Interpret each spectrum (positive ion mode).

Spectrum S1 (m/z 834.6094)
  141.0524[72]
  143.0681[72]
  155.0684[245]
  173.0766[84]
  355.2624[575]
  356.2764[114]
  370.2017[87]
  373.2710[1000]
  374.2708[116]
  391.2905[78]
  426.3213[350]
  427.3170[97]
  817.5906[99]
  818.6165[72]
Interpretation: The ion is C48H84NO10+. Class: Steroids and steroid derivatives. A better scan would help confirm this. Estimated probability 0.94. Retention time: 5.5 min.
Peak assignments: m/z 141.0524 C7H9O3+ | m/z 143.0681 C7H11O3+ | m/z 155.0684 C8H11O3+ | m/z 355.2624 C24H35O2+ | m/z 356.2764 C20H38NO4+ | m/z 373.2710 C24H37O3+ | m/z 426.3213 C24H44NO5+ | m/z 427.3170 C28H43O3+

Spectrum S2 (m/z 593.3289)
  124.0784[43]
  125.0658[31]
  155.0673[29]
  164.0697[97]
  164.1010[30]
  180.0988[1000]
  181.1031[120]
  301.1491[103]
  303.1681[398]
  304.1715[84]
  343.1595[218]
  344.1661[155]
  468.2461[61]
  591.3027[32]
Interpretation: Tentatively Urobilinogen, CCC1=C(C)C(Cc2[nH]c(Cc3[nH]c(CC4NC(=O)C(C)=C4CC)c(C)c3CCC(=O)O)c(CCC(=O)O)c2C)NC1=O (C33H44N4O6, [M+H]+). Class: Tetrapyrroles and derivatives. Estimated probability 0.62. Retention time: 5.6 min.
Chance of each structure for C33H44N4O6 [M+H]+: Urobilinogen, CCC1=C(C)C(Cc2[nH]c(Cc3[nH]c(CC4NC(=O)C(C)=C4CC)c(C)c3CCC(=O)O)c(CCC(=O)O)c2C)NC1=O, p=0.62 | CCC1=C(C)C(Cc2[nH]c(Cc3[nH]c(CC4NC(=O)C(CC)=C4C)c(C)c3CCC(=O)O)c(CCC(=O)O)c2C)NC1=O, p=0.06 | none of these, p=0.32
Peak assignments: m/z 164.0697 C9H10NO2+ | m/z 303.1681 C17H23N2O3+

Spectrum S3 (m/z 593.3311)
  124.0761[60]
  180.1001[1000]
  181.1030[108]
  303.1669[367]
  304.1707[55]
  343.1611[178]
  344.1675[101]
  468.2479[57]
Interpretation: Tentatively Urobilinogen, CCC1=C(C)C(Cc2[nH]c(Cc3[nH]c(CC4NC(=O)C(C)=C4CC)c(C)c3CCC(=O)O)c(CCC(=O)O)c2C)NC1=O (C33H44N4O6, [M+H]+). Class: Tetrapyrroles and derivatives. Estimated probability 0.65. Retention time: 5.6 min.
Chance of each structure for C33H44N4O6 [M+H]+: Urobilinogen, CCC1=C(C)C(Cc2[nH]c(Cc3[nH]c(CC4NC(=O)C(C)=C4CC)c(C)c3CCC(=O)O)c(CCC(=O)O)c2C)NC1=O, p=0.65 | CCC1=C(C)C(Cc2[nH]c(Cc3[nH]c(CC4NC(=O)C(CC)=C4C)c(C)c3CCC(=O)O)c(CCC(=O)O)c2C)NC1=O, p=0.06 | none of these, p=0.29
Peak assignments: m/z 124.0761 C7H10NO+ | m/z 180.1001 C10H14NO2+

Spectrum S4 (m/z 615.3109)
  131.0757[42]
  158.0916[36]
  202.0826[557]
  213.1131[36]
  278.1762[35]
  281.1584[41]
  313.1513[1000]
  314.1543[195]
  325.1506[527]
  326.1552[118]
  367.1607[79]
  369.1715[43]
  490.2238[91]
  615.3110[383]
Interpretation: Tentatively Urobilinogen, CCC1=C(C)C(Cc2[nH]c(Cc3[nH]c(CC4NC(=O)C(C)=C4CC)c(C)c3CCC(=O)O)c(CCC(=O)O)c2C)NC1=O (C33H44N4O6, [M+Na]+). Estimated probability 0.70. Retention time: 5.6 min.
Chance of each structure for C33H44N4O6 [M+Na]+: Urobilinogen, CCC1=C(C)C(Cc2[nH]c(Cc3[nH]c(CC4NC(=O)C(C)=C4CC)c(C)c3CCC(=O)O)c(CCC(=O)O)c2C)NC1=O, p=0.70 | CCC1=C(C)C(Cc2[nH]c(Cc3[nH]c(CC4NC(=O)C(CC)=C4C)c(C)c3CCC(=O)O)c(CCC(=O)O)c2C)NC1=O, p=0.08 | none of these, p=0.22

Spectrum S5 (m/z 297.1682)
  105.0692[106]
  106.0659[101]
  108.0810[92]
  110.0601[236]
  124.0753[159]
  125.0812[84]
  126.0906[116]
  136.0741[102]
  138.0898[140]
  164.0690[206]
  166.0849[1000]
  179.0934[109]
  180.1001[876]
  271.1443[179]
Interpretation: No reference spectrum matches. Tentative formulas, best first: C17H21N4O+ (81% of fragment height). By mass alone: 108.0810 C7H10N+. Retention time: 5.6 min.

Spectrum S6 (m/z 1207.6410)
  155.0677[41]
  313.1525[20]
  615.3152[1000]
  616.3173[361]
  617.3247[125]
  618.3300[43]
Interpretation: The ion is C66H88N8NaO12+. Some main peaks are unassigned, so the spectrum may be mixed. Retention time: 5.7 min.

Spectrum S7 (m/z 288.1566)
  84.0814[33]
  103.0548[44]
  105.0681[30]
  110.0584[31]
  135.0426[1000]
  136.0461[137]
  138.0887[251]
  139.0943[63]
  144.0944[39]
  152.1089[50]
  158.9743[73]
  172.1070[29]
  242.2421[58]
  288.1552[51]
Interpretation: C17H22NO3+; most likely C17H21NO3 as [M+H]+. No structure assigned. A better scan would help confirm this. Estimated probability 0.92. Retention time: 5.8 min.
Chance of each structure for C17H21NO3 [M+H]+: 5-(1,3-benzodioxol-5-yl)-1-piperidin-1-ylpent-4-en-1-one, O=C(CCC=Cc1ccc2c(c1)OCO2)N1CCCCC1 (in silico), p=0.14 | none of these, p=0.86
Peak assignments: m/z 103.0548 C8H7+ | m/z 135.0426 C8H7O2+ | m/z 138.0887 C8H12NO+ | m/z 288.1552 C17H22NO3+ precursor

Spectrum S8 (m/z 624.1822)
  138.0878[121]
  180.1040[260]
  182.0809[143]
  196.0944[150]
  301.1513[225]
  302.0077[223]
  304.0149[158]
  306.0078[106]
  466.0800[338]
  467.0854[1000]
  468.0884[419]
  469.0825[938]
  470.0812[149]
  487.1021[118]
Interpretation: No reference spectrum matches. Tentative formulas, best first: C30H35NNaO10S+ (100% of fragment height). Retention time: 5.8 min.

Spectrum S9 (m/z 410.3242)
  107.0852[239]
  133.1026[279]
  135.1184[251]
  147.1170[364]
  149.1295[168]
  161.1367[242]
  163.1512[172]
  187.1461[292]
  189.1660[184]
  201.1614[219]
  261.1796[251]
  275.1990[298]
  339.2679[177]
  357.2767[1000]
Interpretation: C24H44NO4+; most likely C24H40O4 as [M+NH4]+. No structure assigned. Retention time: 5.8 min.

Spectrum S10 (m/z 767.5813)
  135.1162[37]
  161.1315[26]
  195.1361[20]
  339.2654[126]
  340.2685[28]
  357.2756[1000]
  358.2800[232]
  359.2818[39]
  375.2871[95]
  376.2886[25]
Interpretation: [M+H]+ of C48H78O7; a weak lead is CC(CCC(=O)OC1CCC2(C)C(CCC3C2CC(O)C2(C)C(C(C)CCC(=O)O)CCC32)C1)C1CCC2C3CCC4CC(O)CCC4(C)C3CC(O)C12C or something close to it. Class: Steroids and steroid derivatives. Estimated probability 0.52. Retention time: 5.9 min.
Chance of each structure for C48H78O7 [M+H]+: CC(CCC(=O)OC1CCC2(C)C(C1)CC(O)C1C2CCC2(C)C(C(C)CCC(=O)O)CCC12)C1CCC2C3C(O)CC4CC(O)CCC4(C)C3CCC12C, p=0.12 | CC(CCC(=O)OC1CCC2(C)C(CCC3C2CC(O)C2(C)C(C(C)CCC(=O)O)CCC32)C1)C1CCC2C3CCC4CC(O)CCC4(C)C3CC(O)C12C, p=0.08 | CC(CCC(=O)O)C1CCC2C3C(O)CC4CC(OC(=O)CCC(C)C5CCC6C7CCC8CC(O)CCC8(C)C7CC(O)C56C)CCC4(C)C3CCC12C, p=0.03 | CC(CCC(=O)OC1CCC2(C)C(C1)CC(O)C1C2CCC2(C)C(C(C)CCC(=O)O)CCC12)C1CCC2C3CC(O)C4CC(O)CCC4(C)C3CCC12C, p=0.03 | CC(CCC(=O)OC1CC2CC(O)CCC2(C)C2CCC3(C)C(C(C)CCC(=O)O)CCC3C12)C1CCC2C3C(O)CC4CC(O)CCC4(C)C3CCC12C, p=0.03 | none of these, p=0.71
Peak assignments: m/z 339.2654 C24H35O+ | m/z 357.2756 C24H37O2+ | m/z 375.2871 C24H39O3+

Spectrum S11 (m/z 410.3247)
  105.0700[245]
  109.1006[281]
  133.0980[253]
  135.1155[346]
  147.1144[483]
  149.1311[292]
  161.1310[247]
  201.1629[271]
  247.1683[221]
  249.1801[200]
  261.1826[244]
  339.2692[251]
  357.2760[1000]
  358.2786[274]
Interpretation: Likely Deoxycholic acid, CC(CCC(=O)O)C1CCC2C3CCC4CC(O)CCC4(C)C3CC(O)C12C or a close isomer (C24H40O4, [M+NH4]+). Class: Steroids and steroid derivatives. Estimated probability 0.80. Retention time: 5.9 min.
Chance of each structure for C24H40O4 [M+NH4]+: Deoxycholic acid, CC(CCC(=O)O)C1CCC2C3CCC4CC(O)CCC4(C)C3CC(O)C12C, p=0.39 | Hyodeoxycholic acid, CC(CCC(=O)O)C1CCC2C3CC(O)C4CC(O)CCC4(C)C3CCC12C, p=0.08 | ChenoDeoxyCholic acid, CC(CCC(=O)O)C1CCC2C3C(O)CC4CC(O)CCC4(C)C3CCC12C, p=0.08 | CC(CCC(=O)O)C1CCC2C3CCC4CC(O)CCC4(C)C3C(O)CC12C, p=0.04 | 11beta,12beta-Dihydroxy-5beta-cholan-24-oic Acid, CC(CCC(=O)O)C1CCC2C3CCC4CCCCC4(C)C3C(O)C(O)C12C, p=0.04 | none of these, p=0.37
Peak assignments: m/z 105.0700 C8H9+ | m/z 109.1006 C8H13+ | m/z 135.1155 C10H15+ | m/z 147.1144 C11H15+ | m/z 149.1311 C11H17+ | m/z 161.1310 C12H17+ | m/z 201.1629 C15H21+ | m/z 249.1801 C16H25O2+ | m/z 339.2692 C24H35O+ (H9NO3 lost) | m/z 357.2760 C24H37O2+ (2 H2O + NH3 lost)

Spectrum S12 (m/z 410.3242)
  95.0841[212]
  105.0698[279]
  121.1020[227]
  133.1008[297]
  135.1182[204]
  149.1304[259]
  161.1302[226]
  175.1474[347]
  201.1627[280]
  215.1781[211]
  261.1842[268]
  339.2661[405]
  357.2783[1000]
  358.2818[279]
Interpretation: Likely ChenoDeoxyCholic acid, CC(CCC(=O)O)C1CCC2C3C(O)CC4CC(O)CCC4(C)C3CCC12C or a close isomer (C24H40O4, [M+NH4]+). Class: Steroids and steroid derivatives. Estimated probability 0.83. Retention time: 5.9 min.
Chance of each structure for C24H40O4 [M+NH4]+: Deoxycholic acid, CC(CCC(=O)O)C1CCC2C3CCC4CC(O)CCC4(C)C3CC(O)C12C, p=0.20 | CC(CCC(=O)O)C1CCC2C3CCC4CC(O)CCC4(C)C3C(O)CC12C, p=0.13 | ChenoDeoxyCholic acid, CC(CCC(=O)O)C1CCC2C3C(O)CC4CC(O)CCC4(C)C3CCC12C, p=0.08 | 1beta,3alpha-Dihydroxy-5beta-cholan-24-oic Acid, CC(CCC(=O)O)C1CCC2C3CCC4CC(O)CC(O)C4(C)C3CCC12C, p=0.06 | Isodeoxycholic acid, CC(CCC(=O)O)C1CCC2C3C(O)CC4CCCCC4(C)C3CC(O)C12C, p=0.06 | none of these, p=0.47
Peak assignments: m/z 95.0841 C7H11+ | m/z 105.0698 C8H9+ | m/z 121.1020 C9H13+ | m/z 133.1008 C10H13+ | m/z 149.1304 C11H17+ | m/z 161.1302 C12H17+ | m/z 175.1474 C13H19+ | m/z 201.1627 C15H21+ | m/z 215.1781 C16H23+ | m/z 339.2661 C24H35O+ (H9NO3 lost) | m/z 357.2783 C24H37O2+ (2 H2O + NH3 lost)

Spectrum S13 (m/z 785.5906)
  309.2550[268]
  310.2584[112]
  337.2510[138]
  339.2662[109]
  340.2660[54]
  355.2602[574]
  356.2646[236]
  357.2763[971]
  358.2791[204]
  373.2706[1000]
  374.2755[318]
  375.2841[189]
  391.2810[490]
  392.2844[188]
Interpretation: Tentative composition C48H81O8+. Estimated probability 0.58. Retention time: 5.9 min.
Peak assignments: m/z 309.2550 C23H33+ | m/z 337.2510 C24H33O+ | m/z 339.2662 C24H35O+ | m/z 355.2602 C24H35O2+ | m/z 357.2763 C24H37O2+ | m/z 373.2706 C24H37O3+ | m/z 375.2841 C24H39O3+ | m/z 391.2810 C24H39O4+

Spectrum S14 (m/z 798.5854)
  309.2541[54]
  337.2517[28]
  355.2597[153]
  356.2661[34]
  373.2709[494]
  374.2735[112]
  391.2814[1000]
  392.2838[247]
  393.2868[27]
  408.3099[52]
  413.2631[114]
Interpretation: Tentative composition C48H80NO8+. This ion alone may not settle the call. Estimated probability 0.74. Retention time: 6.0 min.
Peak assignments: m/z 309.2541 C23H33+ | m/z 355.2597 C24H35O2+ | m/z 373.2709 C24H37O3+ | m/z 391.2814 C24H39O4+ | m/z 408.3099 C24H42NO4+ | m/z 413.2631 C26H37O4+

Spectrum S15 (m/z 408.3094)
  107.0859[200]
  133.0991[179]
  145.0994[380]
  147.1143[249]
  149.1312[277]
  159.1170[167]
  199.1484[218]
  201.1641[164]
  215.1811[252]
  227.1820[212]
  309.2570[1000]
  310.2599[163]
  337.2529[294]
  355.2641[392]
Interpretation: Tentatively 12-Ketolithocholic acid, CC(CCC(=O)O)C1CCC2C3CCC4CC(O)CCC4(C)C3CC(=O)C12C (C24H38O4, [M+NH4]+). Class: Steroids and steroid derivatives. Estimated probability 0.56. Retention time: 6.0 min.
Chance of each structure for C24H38O4 [M+NH4]+: 12-Ketolithocholic acid, CC(CCC(=O)O)C1CCC2C3CCC4CC(O)CCC4(C)C3CC(=O)C12C, p=0.56 | 7beta-Hydroxy-12-oxo-5beta-cholan-24-oic Acid, CC(CCC(=O)O)C1CCC2C3C(O)CC4CCCCC4(C)C3CC(=O)C12C, p=0.06 | 7alpha-hydroxy-3-oxo-5beta-cholan-24-oate, CC(CCC(=O)O)C1CCC2C3C(O)CC4CC(=O)CCC4(C)C3CCC12C, p=0.06 | none of these, p=0.32
Peak assignments: m/z 107.0859 C8H11+ | m/z 133.0991 C10H13+ | m/z 145.0994 C11H13+ | m/z 147.1143 C11H15+ | m/z 149.1312 C11H17+ | m/z 159.1170 C12H15+ | m/z 199.1484 C15H19+ | m/z 201.1641 C15H21+ | m/z 309.2570 C23H33+ (CH9NO4 lost) | m/z 337.2529 C24H33O+ (H9NO3 lost) | m/z 355.2641 C24H35O2+ (2 H2O + NH3 lost)

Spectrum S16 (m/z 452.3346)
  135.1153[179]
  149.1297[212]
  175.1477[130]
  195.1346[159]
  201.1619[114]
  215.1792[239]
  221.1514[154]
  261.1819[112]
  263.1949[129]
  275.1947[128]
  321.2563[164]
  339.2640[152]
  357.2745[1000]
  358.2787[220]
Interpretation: [M+NH4]+ of C26H42O5; a weak lead is CC(=O)OC1CCC2(C)C(CCC3C2CC(O)C2(C)C(C(C)CCC(=O)O)CCC32)C1 or something close to it. Class: Steroids and steroid derivatives. Estimated probability 0.52. Retention time: 6.3 min.
Chance of each structure for C26H42O5 [M+NH4]+: CC(=O)OC1CCC2(C)C(CCC3C2CC(O)C2(C)C(C(C)CCC(=O)O)CCC32)C1, p=0.30 | CC(=O)OC1CC2C(CCC3CC(O)CCC32C)C2CCC(C(C)CCC(=O)O)C12C, p=0.13 | CC(=O)OC1CCC2(C)C(C1)CC(O)C1C2CCC2(C)C(C(C)CCC(=O)O)CCC12, p=0.10 | CC(=O)OC1CC2CC(O)CCC2(C)C2CCC3(C)C(C(C)CCC(=O)O)CCC3C12, p=0.05 | CC(=O)OC1CCC2(C)C3CCC4(C)C(C(C)CCC(=O)O)CCC4C3CCC2(O)C1, p=0.05 | none of these, p=0.37
Peak assignments: m/z 135.1153 C10H15+ | m/z 149.1297 C11H17+ | m/z 175.1477 C13H19+ | m/z 195.1346 C12H19O2+ | m/z 201.1619 C15H21+ | m/z 215.1792 C16H23+ | m/z 221.1514 C14H21O2+ | m/z 261.1819 C17H25O2+ | m/z 321.2563 C24H33+ | m/z 339.2640 C24H35O+ | m/z 357.2745 C24H37O2+ (C2H9NO3 lost)

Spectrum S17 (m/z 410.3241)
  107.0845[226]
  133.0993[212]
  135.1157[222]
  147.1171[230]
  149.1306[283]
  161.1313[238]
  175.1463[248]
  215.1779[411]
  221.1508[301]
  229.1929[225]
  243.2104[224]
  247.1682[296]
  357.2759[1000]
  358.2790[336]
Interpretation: Likely Deoxycholic acid, CC(CCC(=O)O)C1CCC2C3CCC4CC(O)CCC4(C)C3CC(O)C12C or a close isomer (C24H40O4, [M+NH4]+). Estimated probability 0.85. Retention time: 6.3 min.
Chance of each structure for C24H40O4 [M+NH4]+: Deoxycholic acid, CC(CCC(=O)O)C1CCC2C3CCC4CC(O)CCC4(C)C3CC(O)C12C, p=0.19 | Isodeoxycholic acid, CC(CCC(=O)O)C1CCC2C3C(O)CC4CCCCC4(C)C3CC(O)C12C, p=0.11 | CC(CCC(=O)O)C1CCC2C3CCC4CCC(O)C(O)C4(C)C3CCC12C, p=0.09 | Avideoxycholic acid, CC(CCC(=O)O)C1C(O)CC2C3CCC4CC(O)CCC4(C)C3CCC21C, p=0.07 | Hyodeoxycholic acid, CC(CCC(=O)O)C1CCC2C3CC(O)C4CC(O)CCC4(C)C3CCC12C, p=0.06 | none of these, p=0.48
Peak assignments: m/z 107.0845 C8H11+ | m/z 133.0993 C10H13+ | m/z 135.1157 C10H15+ | m/z 147.1171 C11H15+ | m/z 149.1306 C11H17+ | m/z 161.1313 C12H17+ | m/z 175.1463 C13H19+ | m/z 215.1779 C16H23+ | m/z 221.1508 C14H21O2+ | m/z 357.2759 C24H37O2+ (2 H2O + NH3 lost)

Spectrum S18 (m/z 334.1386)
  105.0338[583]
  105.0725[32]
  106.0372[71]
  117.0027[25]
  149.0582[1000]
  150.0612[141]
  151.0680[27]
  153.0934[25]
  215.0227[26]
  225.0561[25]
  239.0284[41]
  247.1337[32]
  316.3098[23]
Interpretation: Tentatively Piperettine, O=C(C=CC=CC=Cc1ccc2c(c1)OCO2)N1CCCCC1 (C19H21NO3, [M+Na]+). This ion alone may not settle the call. Estimated probability 0.62. Retention time: 6.4 min.
Peak assignments: m/z 105.0338 C7H5O+ | m/z 149.0582 C9H9O2+

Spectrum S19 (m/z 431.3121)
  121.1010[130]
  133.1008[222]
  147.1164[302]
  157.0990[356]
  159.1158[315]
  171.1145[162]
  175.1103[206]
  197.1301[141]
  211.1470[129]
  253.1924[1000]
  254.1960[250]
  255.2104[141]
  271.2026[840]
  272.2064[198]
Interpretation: C27H43O4+; most likely C27H42O4 as [M+H]+. No structure assigned. Class: Steroids and steroid derivatives. A better scan would help confirm this. Estimated probability 0.79. Retention time: 7.0 min.
Chance of each structure for C27H42O4 [M+H]+: Isonarthogenin, CC1C2C(CC3C4CC=C5CC(O)CCC5(C)C4CCC32C)OC12CCC(CO)CO2, p=0.05 | CC1C2C(CC3C4CCC5CC(O)CCC5(C)C4C=CC32C)OC12CCC(C)(O)CO2, p=0.05 | CC(C=O)CCC1(O)OC2CC3C4CC=C5CC(O)CCC5(C)C4CCC3(C)C2C1C, p=0.03 | Nuatigenin, CC1C2C(CC3C4CC=C5CC(O)CCC5(C)C4CCC32C)OC12CCC(C)(CO)O2, p=0.03 | CC(CCC1OC2CC3C4CC=C5CC(O)CCC5(C)C4CCC3(C)C2C1C)C(=O)O, p=0.03 | none of these, p=0.81
Peak assignments: m/z 121.1010 C9H13+ | m/z 133.1008 C10H13+ | m/z 147.1164 C11H15+ | m/z 157.0990 C12H13+ | m/z 159.1158 C12H15+ | m/z 171.1145 C13H15+ | m/z 175.1103 C12H15O+ | m/z 197.1301 C15H17+ | m/z 211.1470 C16H19+ | m/z 253.1924 C19H25+ | m/z 255.2104 C19H27+ | m/z 271.2026 C19H27O+

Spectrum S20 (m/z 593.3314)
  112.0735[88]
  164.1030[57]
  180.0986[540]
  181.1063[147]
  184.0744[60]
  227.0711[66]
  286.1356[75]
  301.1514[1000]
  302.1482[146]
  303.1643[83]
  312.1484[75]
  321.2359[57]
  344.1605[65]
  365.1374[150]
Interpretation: Tentative composition C33H45N4O6+. Class: Tetrapyrroles and derivatives. Estimated probability 0.58. Retention time: 7.1 min.
Chance of each structure for C33H44N4O6 [M+H]+: Urobilinogen, CCC1=C(C)C(Cc2[nH]c(Cc3[nH]c(CC4NC(=O)C(C)=C4CC)c(C)c3CCC(=O)O)c(CCC(=O)O)c2C)NC1=O, p=0.47 | none of these, p=0.53
Peak assignments: m/z 184.0744 C12H10NO+ | m/z 286.1356 C12H20N3O5+ | m/z 303.1643 C12H23N4O5+ | m/z 312.1484 C21H18N3+ | m/z 321.2359 C15H33N2O5+ | m/z 365.1374 C22H21O5+

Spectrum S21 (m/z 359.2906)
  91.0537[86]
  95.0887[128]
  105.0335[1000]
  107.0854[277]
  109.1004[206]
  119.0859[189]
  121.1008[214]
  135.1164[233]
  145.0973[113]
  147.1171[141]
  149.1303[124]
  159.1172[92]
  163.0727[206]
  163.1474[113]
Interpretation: The ion is C24H39O2+. A better scan would help confirm this. Estimated probability 0.98. Retention time: 7.1 min.
Peak assignments: m/z 91.0537 C7H7+ | m/z 105.0335 C7H5O+ | m/z 107.0854 C8H11+ | m/z 109.1004 C8H13+ | m/z 119.0859 C9H11+ | m/z 121.1008 C9H13+ | m/z 135.1164 C10H15+ | m/z 147.1171 C11H15+ | m/z 149.1303 C11H17+ | m/z 159.1172 C12H15+ | m/z 163.0727 C10H11O2+ | m/z 163.1474 C12H19+

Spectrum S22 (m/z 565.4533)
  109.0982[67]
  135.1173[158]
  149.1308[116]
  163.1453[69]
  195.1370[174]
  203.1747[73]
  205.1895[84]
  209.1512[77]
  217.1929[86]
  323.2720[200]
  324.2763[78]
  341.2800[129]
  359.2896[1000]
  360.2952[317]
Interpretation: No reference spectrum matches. No formula scored well. By mass alone: 135.1173 C10H15+. Retention time: 7.2 min.

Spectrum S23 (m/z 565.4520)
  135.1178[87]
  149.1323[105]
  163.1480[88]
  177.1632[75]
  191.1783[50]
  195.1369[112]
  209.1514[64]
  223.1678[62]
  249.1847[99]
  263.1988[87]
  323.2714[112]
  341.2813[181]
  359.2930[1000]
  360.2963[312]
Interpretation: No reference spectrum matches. No formula scored well. By mass alone: 163.1480 C12H19+, 149.1323 C11H17+. Retention time: 7.3 min.

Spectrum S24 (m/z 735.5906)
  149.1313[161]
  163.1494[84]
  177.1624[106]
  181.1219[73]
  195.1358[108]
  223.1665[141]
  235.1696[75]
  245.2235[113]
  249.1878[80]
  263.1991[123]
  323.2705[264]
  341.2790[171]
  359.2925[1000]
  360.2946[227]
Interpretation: [M+H]+ of C48H78O5; a weak lead is CC(CCC(=O)OC1CCC2(C)C(CCC3C2CCC2(C)C(C(C)CCC(=O)O)CCC32)C1)C1CCC2C3CCC4CC(O)CCC4(C)C3CCC12C or something close to it. Estimated probability 0.51. Retention time: 7.3 min.
Chance of each structure for C48H78O5 [M+H]+: CC(CCC(=O)OC1CCC2(C)C(CCC3C2CCC2(C)C(C(C)CCC(=O)O)CCC32)C1)C1CCC2C3CCC4CC(O)CCC4(C)C3CCC12C, p=0.25 | CC(CCC(=O)OC(=O)CCC(C)C1CCC2C3CCC4CC(O)CCC4(C)C3CCC12C)C1CCC2C3CCC4CC(O)CCC4(C)C3CCC12C, p=0.04 | none of these, p=0.71
Peak assignments: m/z 149.1313 C11H17+ | m/z 177.1624 C13H21+ | m/z 181.1219 C11H17O2+ | m/z 195.1358 C12H19O2+ | m/z 223.1665 C14H23O2+ | m/z 235.1696 C15H23O2+ | m/z 245.2235 C18H29+ | m/z 263.1991 C17H27O2+ | m/z 323.2705 C24H35+ | m/z 341.2790 C24H37O+ | m/z 359.2925 C24H39O2+

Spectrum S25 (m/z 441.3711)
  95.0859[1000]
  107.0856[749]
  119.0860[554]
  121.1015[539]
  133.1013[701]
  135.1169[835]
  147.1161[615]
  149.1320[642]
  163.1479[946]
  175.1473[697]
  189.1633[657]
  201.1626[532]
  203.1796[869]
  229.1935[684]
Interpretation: The ion is C30H49O2+. Class: Prenol lipids. A better scan would help confirm this. Estimated probability 0.98. Retention time: 7.6 min.
Peak assignments: m/z 95.0859 C7H11+ | m/z 107.0856 C8H11+ | m/z 119.0860 C9H11+ | m/z 121.1015 C9H13+ | m/z 133.1013 C10H13+ | m/z 135.1169 C10H15+ | m/z 147.1161 C11H15+ | m/z 149.1320 C11H17+ | m/z 163.1479 C12H19+ | m/z 175.1473 C13H19+ | m/z 189.1633 C14H21+ | m/z 201.1626 C15H21+ | m/z 203.1796 C15H23+ | m/z 229.1935 C17H25+

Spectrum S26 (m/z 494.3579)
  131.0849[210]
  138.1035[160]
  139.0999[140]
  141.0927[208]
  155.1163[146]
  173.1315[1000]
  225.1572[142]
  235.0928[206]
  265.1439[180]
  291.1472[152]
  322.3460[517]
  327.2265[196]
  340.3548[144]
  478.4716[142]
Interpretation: A weak lead: LPE O-20:1, C25H52NO6P, [M+H]+. A better scan would help confirm this. Estimated probability 0.60. Retention time: 8.3 min.
Peak assignments: m/z 131.0849 C10H11+ | m/z 173.1315 C13H17+ | m/z 225.1572 C10H26O3P+ | m/z 322.3460 C22H44N+ | m/z 327.2265 C15H36O5P+ | m/z 340.3548 C22H46NO+

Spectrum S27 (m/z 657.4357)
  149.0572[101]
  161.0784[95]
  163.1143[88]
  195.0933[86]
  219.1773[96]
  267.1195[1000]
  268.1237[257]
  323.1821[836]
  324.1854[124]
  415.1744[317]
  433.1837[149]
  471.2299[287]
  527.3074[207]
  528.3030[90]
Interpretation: Tentatively CC(C)(C)c1cc(CCC(=O)OCC(CO)(CO)COC(=O)CCc2cc(C(C)(C)C)c(O)c(C(C)(C)C)c2)cc(C(C)(C)C)c1O (C39H60O8, [M+H]+). Class: Benzene and substituted derivatives. Estimated probability 0.60. Retention time: 8.4 min.
Chance of each structure for C39H60O8 [M+H]+: CC(C)(C)c1cc(CCC(=O)OCC(CO)(CO)COC(=O)CCc2cc(C(C)(C)C)c(O)c(C(C)(C)C)c2)cc(C(C)(C)C)c1O, p=0.60 | CC(C)(C)c1cc(CCC(=O)OCC(C)(COC(=O)CCc2cc(C(C)(C)C)c(O)c(C(C)(C)C)c2)C(O)O)cc(C(C)(C)C)c1O, p=0.07 | none of these, p=0.33
Peak assignments: m/z 149.0572 C9H9O2+ | m/z 161.0784 C7H13O4+ | m/z 267.1195 C14H19O5+ | m/z 323.1821 C18H27O5+ | m/z 415.1744 C23H27O7+ | m/z 433.1837 C23H29O8+ | m/z 471.2299 C27H35O7+

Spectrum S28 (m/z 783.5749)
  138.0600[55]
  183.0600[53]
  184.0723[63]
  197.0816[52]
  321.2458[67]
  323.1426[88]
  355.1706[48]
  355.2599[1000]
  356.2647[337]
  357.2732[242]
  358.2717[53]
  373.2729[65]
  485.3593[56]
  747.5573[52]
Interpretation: [M+H]+ of C48H78O8; a weak lead is CC(CCC(=O)O)C1CCC2C3C(O)CC4CC(OC(=O)CCC(C)C5CCC6C7C(O)CC8CC(O)CCC8(C)C7CC(O)C56C)CCC4(C)C3CCC12C or something close to it. A better scan would help confirm this. Estimated probability 0.51. Retention time: 8.7 min.
Chance of each structure for C48H78O8 [M+H]+: CC(CCC(=O)O)C1CCC2C3C(O)CC4CC(OC(=O)CCC(C)C5CCC6C7C(O)CC8CC(O)CCC8(C)C7CC(O)C56C)CCC4(C)C3CCC12C, p=0.31 | CC(CCC(=O)OC1CCC2(C)C(C1)CC(O)C1C2CC(O)C2(C)C(C(C)CCC(=O)O)CCC12)C1CCC2C3CCC4CC(O)CCC4(C)C3CC(O)C12C, p=0.08 | CC(CCC(=O)OC1CCC2(C)C(C1)CC(O)C1C2CC(O)C2(C)C(C(C)CCC(=O)O)CCC12)C1CCC2C3C(O)CC4CC(O)CCC4(C)C3CCC12C, p=0.05 | none of these, p=0.56
Peak assignments: m/z 197.0816 C10H13O4+ | m/z 323.1426 C24H19O+ | m/z 355.2599 C24H35O2+ | m/z 357.2732 C24H37O2+ | m/z 373.2729 C24H37O3+ | m/z 485.3593 C31H49O4+ | m/z 747.5573 C48H75O6+ (2 H2O lost)

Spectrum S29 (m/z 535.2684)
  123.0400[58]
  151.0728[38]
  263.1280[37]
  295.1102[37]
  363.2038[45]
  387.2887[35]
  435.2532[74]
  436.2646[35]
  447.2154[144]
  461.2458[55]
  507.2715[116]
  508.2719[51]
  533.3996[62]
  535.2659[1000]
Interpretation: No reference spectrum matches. No formula scored well. Precursor loses CO to 507.2715. Retention time: 9.0 min.

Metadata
Organisms in the study include: Homo sapiens, Bacteria
Mass spectrometer: Orbitrap Fusion
Preparation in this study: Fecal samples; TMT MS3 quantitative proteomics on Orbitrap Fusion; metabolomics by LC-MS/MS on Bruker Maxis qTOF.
Title: UC Severity Multiomics MSV000082094
